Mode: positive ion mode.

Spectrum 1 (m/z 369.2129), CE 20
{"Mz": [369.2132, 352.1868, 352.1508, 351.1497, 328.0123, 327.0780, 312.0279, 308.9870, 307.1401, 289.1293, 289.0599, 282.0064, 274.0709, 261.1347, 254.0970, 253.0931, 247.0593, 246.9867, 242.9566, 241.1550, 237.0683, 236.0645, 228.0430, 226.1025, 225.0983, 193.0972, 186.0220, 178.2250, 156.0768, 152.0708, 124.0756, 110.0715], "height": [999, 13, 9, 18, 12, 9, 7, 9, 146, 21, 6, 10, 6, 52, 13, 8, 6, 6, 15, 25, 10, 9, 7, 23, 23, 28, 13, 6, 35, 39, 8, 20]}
Fragments with one fitting formula: 156.0768 C6H10N3O2+, 152.0708 C8H10NO2+, 110.0715 C5H8N3+. Formula candidates: C17H29N4O5+ 0.51. The first would be C17H28N4O5 as [M+H]+. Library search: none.

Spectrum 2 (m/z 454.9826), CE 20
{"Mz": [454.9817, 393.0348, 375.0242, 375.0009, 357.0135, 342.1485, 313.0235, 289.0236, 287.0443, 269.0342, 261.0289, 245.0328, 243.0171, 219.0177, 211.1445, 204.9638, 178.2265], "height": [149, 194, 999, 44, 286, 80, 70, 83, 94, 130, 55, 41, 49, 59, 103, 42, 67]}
Formula candidates: C11H13N4O10P2S+ 0.10. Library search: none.

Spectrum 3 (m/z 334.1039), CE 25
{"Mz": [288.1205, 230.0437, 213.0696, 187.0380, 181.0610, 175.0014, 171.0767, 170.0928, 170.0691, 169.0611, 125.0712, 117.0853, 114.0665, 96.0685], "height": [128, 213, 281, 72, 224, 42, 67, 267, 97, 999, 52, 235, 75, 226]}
Fragments with one fitting formula: 170.0928 C7H12N3O2+, 169.0611 C7H9N2O3+, 114.0665 C4H8N3O+. Formula candidates: C15H16N3O6+ 0.38. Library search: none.

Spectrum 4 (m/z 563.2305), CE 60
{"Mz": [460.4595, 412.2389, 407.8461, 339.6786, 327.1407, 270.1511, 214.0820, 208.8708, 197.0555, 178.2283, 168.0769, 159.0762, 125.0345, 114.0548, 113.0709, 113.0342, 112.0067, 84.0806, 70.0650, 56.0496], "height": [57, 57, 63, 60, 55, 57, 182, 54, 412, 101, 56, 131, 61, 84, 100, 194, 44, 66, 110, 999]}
Fragments with one fitting formula: 159.0762 C6H11N2O3+, 70.0650 C4H8N+, 56.0496 C3H6N+. No confident formula. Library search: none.

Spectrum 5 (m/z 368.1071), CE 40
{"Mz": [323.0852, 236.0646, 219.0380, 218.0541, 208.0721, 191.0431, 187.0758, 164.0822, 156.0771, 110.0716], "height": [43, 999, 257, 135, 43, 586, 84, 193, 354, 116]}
Precursor loses C5H8O4 to 236.0646. Fragments with one fitting formula: 156.0771 C6H10N3O2+, 110.0716 C5H8N3+. Formula candidates: C13H19N3NaO8+ 0.33. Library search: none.

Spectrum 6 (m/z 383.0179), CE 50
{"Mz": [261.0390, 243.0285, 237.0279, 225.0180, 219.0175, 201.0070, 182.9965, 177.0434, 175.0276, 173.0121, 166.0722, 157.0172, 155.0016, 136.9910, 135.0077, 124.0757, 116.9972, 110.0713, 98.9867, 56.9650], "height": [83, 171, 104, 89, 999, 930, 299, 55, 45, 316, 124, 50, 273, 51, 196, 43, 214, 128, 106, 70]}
Fragments with one fitting formula: 166.0722 C6H8N5O+, 110.0713 C5H8N3+. No confident formula. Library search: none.

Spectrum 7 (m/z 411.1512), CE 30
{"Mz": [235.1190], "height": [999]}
Precursor loses C6H8O6 to 235.1190. Ion formula probably C17H23N4O8+.

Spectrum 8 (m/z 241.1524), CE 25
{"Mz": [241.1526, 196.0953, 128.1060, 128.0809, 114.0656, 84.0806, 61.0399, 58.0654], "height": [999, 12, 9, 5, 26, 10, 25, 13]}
Precursor loses C2H7N to 196.0953. Fragments with one fitting formula: 84.0806 C5H10N+, 58.0654 C3H8N+. No confident formula. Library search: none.

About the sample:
Study organism: Homo sapiens
Title: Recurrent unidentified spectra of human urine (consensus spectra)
